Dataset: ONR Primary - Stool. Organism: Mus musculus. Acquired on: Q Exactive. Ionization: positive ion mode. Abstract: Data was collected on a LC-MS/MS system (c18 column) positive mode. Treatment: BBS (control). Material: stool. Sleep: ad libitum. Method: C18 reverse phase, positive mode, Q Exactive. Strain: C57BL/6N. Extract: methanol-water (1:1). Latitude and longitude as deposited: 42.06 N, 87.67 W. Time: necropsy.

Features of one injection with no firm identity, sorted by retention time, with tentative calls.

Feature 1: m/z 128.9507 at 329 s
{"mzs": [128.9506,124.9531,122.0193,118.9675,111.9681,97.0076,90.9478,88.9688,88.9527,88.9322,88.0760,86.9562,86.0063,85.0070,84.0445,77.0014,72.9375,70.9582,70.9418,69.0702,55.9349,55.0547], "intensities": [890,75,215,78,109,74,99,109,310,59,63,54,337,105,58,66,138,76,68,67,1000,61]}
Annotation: Reads as inorganic or metal-containing ion.

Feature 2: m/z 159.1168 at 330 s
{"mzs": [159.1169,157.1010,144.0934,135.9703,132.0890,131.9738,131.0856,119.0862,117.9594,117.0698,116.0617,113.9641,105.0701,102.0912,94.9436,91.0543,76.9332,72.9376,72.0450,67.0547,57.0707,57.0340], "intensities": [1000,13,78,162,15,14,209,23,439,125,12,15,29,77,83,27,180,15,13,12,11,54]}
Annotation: Composition C12H15+; not identified further. This scan alone may not settle the call.

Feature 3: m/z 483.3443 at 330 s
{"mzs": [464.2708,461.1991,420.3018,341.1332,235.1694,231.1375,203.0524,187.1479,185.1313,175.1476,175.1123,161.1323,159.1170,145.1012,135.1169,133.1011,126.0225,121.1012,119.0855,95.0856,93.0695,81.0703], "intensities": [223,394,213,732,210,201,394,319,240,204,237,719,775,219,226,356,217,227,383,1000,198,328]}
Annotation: Fragments with one fitting formula: 161.1323 C12H17+, 159.1170 C12H15+, 145.1012 C11H13+, 135.1169 C10H15+, 133.1011 C10H13+, 121.1012 C9H13+, 119.0855 C9H11+, 95.0856 C7H11+, 93.0695 C7H9+, 81.0703 C6H9+. No formula scored well. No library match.

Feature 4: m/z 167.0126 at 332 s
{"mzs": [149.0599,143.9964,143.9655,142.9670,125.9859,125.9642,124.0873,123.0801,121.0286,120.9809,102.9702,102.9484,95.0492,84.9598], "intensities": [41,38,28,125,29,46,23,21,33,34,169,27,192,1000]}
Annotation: Reads as inorganic or metal-containing ion.

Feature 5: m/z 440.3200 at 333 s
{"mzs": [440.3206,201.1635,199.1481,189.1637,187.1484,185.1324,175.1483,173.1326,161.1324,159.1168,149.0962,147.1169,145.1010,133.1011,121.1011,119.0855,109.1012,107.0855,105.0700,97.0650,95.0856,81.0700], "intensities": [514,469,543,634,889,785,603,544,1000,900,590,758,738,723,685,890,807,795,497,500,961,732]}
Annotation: Fragments with one fitting formula: 173.1326 C13H17+, 161.1324 C12H17+, 159.1168 C12H15+, 149.0962 C10H13O+, 147.1169 C11H15+, 145.1010 C11H13+, 133.1011 C10H13+, 121.1011 C9H13+, 119.0855 C9H11+, 109.1012 C8H13+, 107.0855 C8H11+, 105.0700 C8H9+, 97.0650 C6H9O+, 95.0856 C7H11+, 81.0700 C6H9+. Formula candidates: C25H46NO3S+ 0.39; C21H46NO8+ 0.16. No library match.

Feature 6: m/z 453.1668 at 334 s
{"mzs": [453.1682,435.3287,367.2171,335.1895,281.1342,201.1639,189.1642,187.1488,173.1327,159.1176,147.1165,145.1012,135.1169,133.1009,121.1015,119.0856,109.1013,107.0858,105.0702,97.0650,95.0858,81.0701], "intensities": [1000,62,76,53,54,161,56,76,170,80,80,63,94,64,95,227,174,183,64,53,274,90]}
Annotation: Tentative composition C24H30KO6+. This scan alone may not settle the call.
Fragment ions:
81.0701 C6H9+
95.0858 C7H11+
97.0650 C6H9O+
105.0702 C8H9+
107.0858 C8H11+
109.1013 C8H13+
119.0856 C9H11+
121.1015 C9H13+
133.1009 C10H13+
135.1169 C10H15+
145.1012 C11H13+
147.1165 C11H15+
159.1176 C12H15+
173.1327 C13H17+
187.1488 C14H19+
189.1642 C14H21+
201.1639 C15H21+
453.1682 C24H30KO6+ (precursor)

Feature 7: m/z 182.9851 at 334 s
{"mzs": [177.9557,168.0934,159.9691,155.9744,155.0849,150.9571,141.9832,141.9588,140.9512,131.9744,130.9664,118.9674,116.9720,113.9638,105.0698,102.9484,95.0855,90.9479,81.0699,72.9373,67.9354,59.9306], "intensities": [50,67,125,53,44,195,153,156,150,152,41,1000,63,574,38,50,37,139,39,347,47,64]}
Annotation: Reads as inorganic or metal-containing ion.

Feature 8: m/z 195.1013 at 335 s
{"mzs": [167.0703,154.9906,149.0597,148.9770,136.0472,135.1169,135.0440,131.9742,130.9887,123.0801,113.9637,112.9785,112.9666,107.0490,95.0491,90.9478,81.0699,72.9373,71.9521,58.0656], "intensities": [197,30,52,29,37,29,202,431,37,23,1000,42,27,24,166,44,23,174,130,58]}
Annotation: Ion C11H15O3+, likely [M+H]+ of C11H14O3; structure open. Much of the strong signal is not assigned to this ion.

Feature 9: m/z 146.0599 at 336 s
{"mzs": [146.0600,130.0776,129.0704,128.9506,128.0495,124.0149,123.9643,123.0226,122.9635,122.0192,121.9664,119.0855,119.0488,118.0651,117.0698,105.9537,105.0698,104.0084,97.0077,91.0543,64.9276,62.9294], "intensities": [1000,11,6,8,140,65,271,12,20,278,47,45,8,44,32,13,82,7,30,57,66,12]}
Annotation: Composition C9H8NO+; not identified further.

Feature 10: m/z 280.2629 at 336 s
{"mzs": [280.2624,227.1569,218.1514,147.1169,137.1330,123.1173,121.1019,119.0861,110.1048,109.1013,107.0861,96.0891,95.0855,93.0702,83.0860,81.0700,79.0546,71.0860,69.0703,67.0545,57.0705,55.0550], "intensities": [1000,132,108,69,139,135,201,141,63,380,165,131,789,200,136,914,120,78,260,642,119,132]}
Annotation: Tentative composition C18H34NO+.
Fragment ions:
55.0550 C4H7+
57.0705 C4H9+
67.0545 C5H7+
69.0703 C5H9+
71.0860 C5H11+
79.0546 C6H7+
81.0700 C6H9+
83.0860 C6H11+
93.0702 C7H9+
95.0855 C7H11+
107.0861 C8H11+
109.1013 C8H13+
119.0861 C9H11+
121.1019 C9H13+
123.1173 C9H15+
137.1330 C10H17+
147.1169 C11H15+
280.2624 C18H34NO+ (precursor)

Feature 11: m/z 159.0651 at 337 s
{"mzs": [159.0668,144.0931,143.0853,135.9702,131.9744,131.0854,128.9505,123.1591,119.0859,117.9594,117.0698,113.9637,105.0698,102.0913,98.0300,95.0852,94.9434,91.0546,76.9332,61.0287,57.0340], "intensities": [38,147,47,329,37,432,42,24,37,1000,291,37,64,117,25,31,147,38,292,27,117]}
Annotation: Reads as inorganic or metal-containing ion. This scan alone may not settle the call.

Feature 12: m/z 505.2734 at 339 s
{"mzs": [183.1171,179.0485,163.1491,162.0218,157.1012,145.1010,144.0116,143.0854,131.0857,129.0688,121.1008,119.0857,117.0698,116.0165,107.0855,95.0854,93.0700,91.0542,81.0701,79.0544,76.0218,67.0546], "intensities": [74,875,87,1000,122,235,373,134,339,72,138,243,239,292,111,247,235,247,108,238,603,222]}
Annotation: Tentative composition C27H41N2O5S+.
Fragment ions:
67.0546 C5H7+
76.0218 C2H6NS+
79.0544 C6H7+
81.0701 C6H9+
91.0542 C7H7+
93.0700 C7H9+
95.0854 C7H11+
107.0855 C8H11+
116.0165 C4H6NOS+
117.0698 C9H9+
119.0857 C9H11+
121.1008 C9H13+
129.0688 C10H9+
131.0857 C10H11+
143.0854 C11H11+
144.0116 C5H6NO2S+
145.1010 C11H13+
157.1012 C12H13+
162.0218 C5H8NO3S+
183.1171 C14H15+

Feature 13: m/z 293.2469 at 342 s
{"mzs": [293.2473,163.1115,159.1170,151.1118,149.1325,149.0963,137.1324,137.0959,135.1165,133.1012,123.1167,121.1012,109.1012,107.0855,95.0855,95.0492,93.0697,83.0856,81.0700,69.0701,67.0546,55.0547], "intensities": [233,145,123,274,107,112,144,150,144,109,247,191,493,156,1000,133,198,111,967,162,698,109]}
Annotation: A weak lead: FA 18:3 methyl ester, C19H32O2, [M+H]+.
Fragment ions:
55.0547 C4H7+
67.0546 C5H7+
69.0701 C5H9+
81.0700 C6H9+
83.0856 C6H11+
93.0697 C7H9+
95.0492 C6H7O+
95.0855 C7H11+
107.0855 C8H11+
109.1012 C8H13+
121.1012 C9H13+
123.1167 C9H15+
133.1012 C10H13+
135.1165 C10H15+
137.0959 C9H13O+
137.1324 C10H17+
149.0963 C10H13O+
149.1325 C11H17+
151.1118 C10H15O+
159.1170 C12H15+
163.1115 C11H15O+
293.2473 C19H33O2+ (precursor)

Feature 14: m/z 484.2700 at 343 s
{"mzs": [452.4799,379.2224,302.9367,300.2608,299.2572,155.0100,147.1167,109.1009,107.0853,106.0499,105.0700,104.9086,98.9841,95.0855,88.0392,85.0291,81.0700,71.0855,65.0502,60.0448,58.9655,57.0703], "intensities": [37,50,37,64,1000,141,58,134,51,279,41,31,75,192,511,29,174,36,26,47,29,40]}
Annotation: Fragments with one fitting formula: 147.1167 C11H15+, 109.1009 C8H13+, 107.0853 C8H11+, 106.0499 C3H8NO3+, 95.0855 C7H11+, 88.0392 C3H6NO2+, 81.0700 C6H9+. No formula scored well. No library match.

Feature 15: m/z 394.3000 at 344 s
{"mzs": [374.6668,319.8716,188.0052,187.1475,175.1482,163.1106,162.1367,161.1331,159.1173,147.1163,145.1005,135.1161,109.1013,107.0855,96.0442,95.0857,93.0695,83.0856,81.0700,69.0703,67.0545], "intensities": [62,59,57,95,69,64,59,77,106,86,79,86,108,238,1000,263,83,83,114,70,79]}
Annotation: Fragments with one fitting formula: 161.1331 C12H17+, 159.1173 C12H15+, 147.1163 C11H15+, 145.1005 C11H13+, 135.1161 C10H15+, 109.1013 C8H13+, 107.0855 C8H11+, 96.0442 C5H6NO+, 95.0857 C7H11+, 93.0695 C7H9+, 83.0856 C6H11+, 81.0700 C6H9+, 69.0703 C5H9+, 67.0545 C5H7+. No formula scored well. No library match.

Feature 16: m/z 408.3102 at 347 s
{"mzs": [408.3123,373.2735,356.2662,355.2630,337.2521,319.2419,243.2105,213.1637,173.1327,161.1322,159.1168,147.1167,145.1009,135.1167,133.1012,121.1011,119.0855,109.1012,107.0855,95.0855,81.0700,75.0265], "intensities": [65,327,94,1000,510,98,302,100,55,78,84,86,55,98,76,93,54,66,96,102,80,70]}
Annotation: [M+NH4]+ of C24H38O4; a weak lead is 7alpha-hydroxy-3-oxo-5beta-cholan-24-oate, CC(CCC(=O)O)C1CCC2C3C(O)CC4CC(=O)CCC4(C)C3CCC12C or something close to it.
Chance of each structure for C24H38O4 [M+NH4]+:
Apocholic acid, CC(CCC(=O)O)C1CCC2=C3CCC4CC(O)CCC4(C)C3CC(O)C21C, p=0.30
7alpha-hydroxy-3-oxo-5beta-cholan-24-oate, CC(CCC(=O)O)C1CCC2C3C(O)CC4CC(=O)CCC4(C)C3CCC12C, p=0.12
other, p=0.58
Fragment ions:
81.0700 C6H9+
95.0855 C7H11+
107.0855 C8H11+
109.1012 C8H13+
119.0855 C9H11+
121.1011 C9H13+
133.1012 C10H13+
135.1167 C10H15+
145.1009 C11H13+
147.1167 C11H15+
159.1168 C12H15+
161.1322 C12H17+
173.1327 C13H17+
213.1637 C16H21+
243.2105 C18H27+
319.2419 C24H31+ (H11NO4 lost)
337.2521 C24H33O+ (H9NO3 lost)
355.2630 C24H35O2+ (2 H2O + NH3 lost)
373.2735 C24H37O3+ (H2O + NH3 lost)
408.3123 C24H42NO4+ (precursor)

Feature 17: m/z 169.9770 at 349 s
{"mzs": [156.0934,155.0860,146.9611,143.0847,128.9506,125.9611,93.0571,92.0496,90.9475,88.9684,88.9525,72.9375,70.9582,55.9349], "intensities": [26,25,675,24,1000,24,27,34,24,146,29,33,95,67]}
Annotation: Reads as inorganic or metal-containing ion.

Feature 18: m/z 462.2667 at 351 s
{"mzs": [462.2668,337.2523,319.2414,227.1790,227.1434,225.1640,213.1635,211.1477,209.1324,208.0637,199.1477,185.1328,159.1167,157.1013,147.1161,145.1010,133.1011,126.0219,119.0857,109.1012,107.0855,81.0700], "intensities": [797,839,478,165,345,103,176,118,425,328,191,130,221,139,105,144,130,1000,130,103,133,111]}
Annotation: Tentative composition C26H40NO4S+.
Fragment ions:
81.0700 C6H9+
107.0855 C8H11+
109.1012 C8H13+
119.0857 C9H11+
126.0219 C2H8NO3S+
133.1011 C10H13+
145.1010 C11H13+
147.1161 C11H15+
157.1013 C12H13+
159.1167 C12H15+
185.1328 C14H17+
199.1477 C15H19+
208.0637 C7H14NO4S+
209.1324 C16H17+
211.1477 C16H19+
213.1635 C16H21+
225.1640 C17H21+
227.1434 C16H19O+
227.1790 C17H23+
319.2414 C24H31+
337.2523 C24H33O+
462.2668 C26H40NO4S+ (precursor)

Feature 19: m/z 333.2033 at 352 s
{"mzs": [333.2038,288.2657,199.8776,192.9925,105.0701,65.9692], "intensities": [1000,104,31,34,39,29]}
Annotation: Tentative composition C18H30NaO4+. This scan alone may not settle the call.

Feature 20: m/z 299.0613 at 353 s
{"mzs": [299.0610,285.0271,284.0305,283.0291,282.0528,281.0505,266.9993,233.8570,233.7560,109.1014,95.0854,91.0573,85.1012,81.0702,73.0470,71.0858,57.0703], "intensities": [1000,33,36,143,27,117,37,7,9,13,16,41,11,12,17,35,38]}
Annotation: Reads as metal adduct ion.

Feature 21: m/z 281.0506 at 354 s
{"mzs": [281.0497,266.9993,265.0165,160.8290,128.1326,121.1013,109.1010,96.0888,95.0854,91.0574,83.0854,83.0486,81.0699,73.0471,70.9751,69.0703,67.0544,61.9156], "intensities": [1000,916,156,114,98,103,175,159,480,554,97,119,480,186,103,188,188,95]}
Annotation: Reads as siloxane background ion. This scan alone may not settle the call.

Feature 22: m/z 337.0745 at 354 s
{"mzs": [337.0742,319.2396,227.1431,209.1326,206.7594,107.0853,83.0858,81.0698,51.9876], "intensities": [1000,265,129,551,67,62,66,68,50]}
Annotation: Fragments with one fitting formula: 107.0853 C8H11+, 83.0858 C6H11+, 81.0698 C6H9+. No formula scored well. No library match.
